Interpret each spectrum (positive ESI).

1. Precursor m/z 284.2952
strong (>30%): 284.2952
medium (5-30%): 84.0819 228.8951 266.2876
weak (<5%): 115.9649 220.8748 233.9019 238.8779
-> The ion is C18H38NO+. This scan alone may not settle the call. tR 9.8 min.

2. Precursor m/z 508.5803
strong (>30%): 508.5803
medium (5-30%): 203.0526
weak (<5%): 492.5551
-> Ion formula probably C35H74N+. This scan alone may not settle the call. tR 10.5 min.

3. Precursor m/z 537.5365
strong (>30%): 282.2798 [C18H36NO+]
medium (5-30%): 281.2939 283.2835 299.3063 [C18H39N2O+]
weak (<5%): 135.0020 203.0532 284.2904 300.3086 310.3087 426.7966 535.3267 537.5340 [precursor]
-> Ion formula probably C34H69N2O2+. This spectrum alone may not be enough to confirm it. (p = 0.80). tR 11.9 min.
Chance of each structure for C34H68N2O2 [M+H]+: N-[2-(hexadecanoylamino)ethyl]hexadecanamide, CCCCCCCCCCCCCCCC(=O)NCCNC(=O)CCCCCCCCCCCCCCC (0.48); not listed (0.52)

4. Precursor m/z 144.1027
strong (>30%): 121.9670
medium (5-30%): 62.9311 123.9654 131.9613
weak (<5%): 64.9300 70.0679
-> Likely inorganic or metal-containing ion. (p = 0.80). tR 12.3 min.

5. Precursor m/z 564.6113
strong (>30%): 284.2962 [C18H38NO+]
medium (5-30%): 135.0032 158.9641 226.9544 266.2869 285.2988 337.1117 520.5812 [C36H74N+ loss of C2H4O] 564.6041 [precursor]
weak (<5%): 561.3195 562.5323 562.5895
-> Ion formula probably C38H78NO+. (p = 0.59). tR 12.4 min.

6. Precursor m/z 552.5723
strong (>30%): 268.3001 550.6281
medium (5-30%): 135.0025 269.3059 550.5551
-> Ion formula probably C36H74NO2+. tR 12.7 min.

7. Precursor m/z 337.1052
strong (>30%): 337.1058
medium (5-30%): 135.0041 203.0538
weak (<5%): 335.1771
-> Ion formula probably C18H18NaO5+. This scan alone may not settle the call. tR 12.8 min.

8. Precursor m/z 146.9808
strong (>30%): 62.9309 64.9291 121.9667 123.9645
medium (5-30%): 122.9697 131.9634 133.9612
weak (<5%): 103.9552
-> Likely inorganic or metal-containing ion. (p = 0.80). tR 13.1 min.

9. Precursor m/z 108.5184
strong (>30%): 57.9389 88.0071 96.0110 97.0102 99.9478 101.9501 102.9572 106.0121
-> Likely inorganic or metal-containing ion. This scan alone may not settle the call. (p = 0.77). tR 13.2 min.

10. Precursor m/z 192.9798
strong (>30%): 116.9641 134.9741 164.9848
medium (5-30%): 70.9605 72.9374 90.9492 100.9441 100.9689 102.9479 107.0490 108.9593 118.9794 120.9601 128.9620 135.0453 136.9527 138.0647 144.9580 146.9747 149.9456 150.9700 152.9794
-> Likely inorganic or metal-containing ion. (p = 0.80). tR 13.3 min.

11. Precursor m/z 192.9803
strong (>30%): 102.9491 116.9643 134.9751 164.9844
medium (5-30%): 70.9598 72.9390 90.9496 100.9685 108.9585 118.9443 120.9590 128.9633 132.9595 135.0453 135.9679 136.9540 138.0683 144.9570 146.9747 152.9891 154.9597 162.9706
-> Likely inorganic or metal-containing ion. (p = 0.80). tR 13.3 min.

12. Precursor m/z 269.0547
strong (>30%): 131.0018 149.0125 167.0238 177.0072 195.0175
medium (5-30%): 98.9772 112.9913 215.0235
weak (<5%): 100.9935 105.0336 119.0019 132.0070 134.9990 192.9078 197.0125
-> Likely metal adduct ion. (p = 0.70). tR 13.4 min.

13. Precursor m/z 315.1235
strong (>30%): 105.0349 149.0606 [C9H9O2+ loss of C9H10O3]
medium (5-30%): 131.0021 149.0135 150.0636 167.0239 175.0259 239.0462
weak (<5%): 112.9903 164.9865 174.9021 195.0214 221.0333
-> Likely Diethylene glycol dibenzoate, O=C(OCCOCCOC(=O)c1ccccc1)c1ccccc1 (C18H18O5, [M+H]+). This scan alone may not settle the call. (p = 0.76). tR 13.5 min.
Chance of each structure for C18H18O5 [M+H]+: Diethylene glycol dibenzoate, O=C(OCCOCCOC(=O)c1ccccc1)c1ccccc1 (0.76); not listed (0.24)

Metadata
Source given for the study: food fermentation metagenome
Acquired on: maXis
Preparation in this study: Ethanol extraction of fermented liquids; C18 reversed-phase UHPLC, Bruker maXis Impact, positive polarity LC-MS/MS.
Study design: Untargeted LC-MS/MS metabolomics of commercial and homemade fermented beverages and related liquid foods (beer, wine, kombucha, spirits, kefir and others) from the Global FoodOmics project. Samples differ by product type and there is no experimental intervention.
Sample: setting: beverage; food ontology: cabernet sauvignon, red; extract: ethanol; material: Wine_table_red; method: C18 RP-UHPLC, positive mode, maXis Impact
Data set: GFOP - Food - Plate3 fermentedLQ
MassIVE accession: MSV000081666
